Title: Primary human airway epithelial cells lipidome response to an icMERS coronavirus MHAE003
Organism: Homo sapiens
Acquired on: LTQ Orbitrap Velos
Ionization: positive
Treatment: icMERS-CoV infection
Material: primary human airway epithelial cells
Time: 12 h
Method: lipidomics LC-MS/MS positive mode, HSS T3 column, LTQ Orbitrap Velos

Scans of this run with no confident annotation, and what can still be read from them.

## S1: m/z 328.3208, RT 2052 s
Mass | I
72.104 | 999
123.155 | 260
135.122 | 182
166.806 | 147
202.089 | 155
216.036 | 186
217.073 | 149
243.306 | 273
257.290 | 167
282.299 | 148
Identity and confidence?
The ion is C20H42NO2+. Much of the strong signal is not assigned to this ion.

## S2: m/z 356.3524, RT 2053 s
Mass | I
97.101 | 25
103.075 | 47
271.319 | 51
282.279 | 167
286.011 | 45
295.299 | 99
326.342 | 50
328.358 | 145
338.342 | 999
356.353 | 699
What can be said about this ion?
Tentatively Arachidoyl Ethanolamide, CCCCCCCCCCCCCCCCCCCC(=O)NCCO or a related isomer (C22H45NO2, [M+H]+). Estimated probability 0.55.
Structure candidates for C22H45NO2 [M+H]+, most likely first: Arachidoyl Ethanolamide, CCCCCCCCCCCCCCCCCCCC(=O)NCCO (0.22); 2-aminoethyl icosanoate, CCCCCCCCCCCCCCCCCCCC(=O)OCCN (0.04); 3-hydroxy-N-octadecylbutanamide, CCCCCCCCCCCCCCCCCCNC(=O)CC(C)O (0.03); other (0.71)
Peaks: 103.075: C5H11O2+; 282.279: C18H36NO+ (C4H10O lost); 295.299: C20H39O+ (C2H7NO lost); 326.342: C21H44NO+ (CH2O lost); 328.358: C21H46NO+ (CO lost); 338.342: C22H44NO+ (H2O lost); 356.353: C22H46NO2+ precursor

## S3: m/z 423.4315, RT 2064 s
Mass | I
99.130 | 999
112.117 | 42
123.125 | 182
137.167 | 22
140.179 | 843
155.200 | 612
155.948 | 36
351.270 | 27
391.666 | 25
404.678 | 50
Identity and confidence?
Best ion formula, uncertain: C27H55N2O+. A better scan would help confirm this. Much of the strong signal is not assigned to this ion.

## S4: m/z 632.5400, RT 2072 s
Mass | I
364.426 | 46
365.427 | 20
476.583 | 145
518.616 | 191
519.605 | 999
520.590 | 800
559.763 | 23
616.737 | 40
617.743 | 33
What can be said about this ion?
Likely inorganic or metal-containing ion. A better scan would help confirm this. Estimated probability 0.78.

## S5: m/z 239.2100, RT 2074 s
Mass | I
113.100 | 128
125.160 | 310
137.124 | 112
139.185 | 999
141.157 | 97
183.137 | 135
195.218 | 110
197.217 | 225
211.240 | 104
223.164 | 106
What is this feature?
The ion is C14H27N2O+. A better scan would help confirm this. Much of the strong signal is not assigned to this ion.

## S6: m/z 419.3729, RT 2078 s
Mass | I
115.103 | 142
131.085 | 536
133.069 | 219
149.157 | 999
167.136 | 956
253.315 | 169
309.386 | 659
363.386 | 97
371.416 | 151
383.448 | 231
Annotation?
Best ion formula, uncertain: C24H51O5+. A better scan would help confirm this. Much of the strong signal is not assigned to this ion.

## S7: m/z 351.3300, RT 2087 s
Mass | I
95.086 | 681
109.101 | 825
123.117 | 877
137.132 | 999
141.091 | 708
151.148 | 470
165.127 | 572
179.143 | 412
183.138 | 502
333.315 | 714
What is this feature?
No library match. Formula: undetermined. Low-mass fragments fit 151.148 C11H19+, 137.132 C10H17+, 123.117 C9H15+, 109.101 C8H13+, 95.086 C7H11+.

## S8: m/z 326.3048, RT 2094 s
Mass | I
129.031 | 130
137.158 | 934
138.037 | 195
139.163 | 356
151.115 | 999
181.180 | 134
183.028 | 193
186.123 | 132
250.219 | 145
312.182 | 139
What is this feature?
The ion is C20H40NO2+. Much of the strong signal is not assigned to this ion.
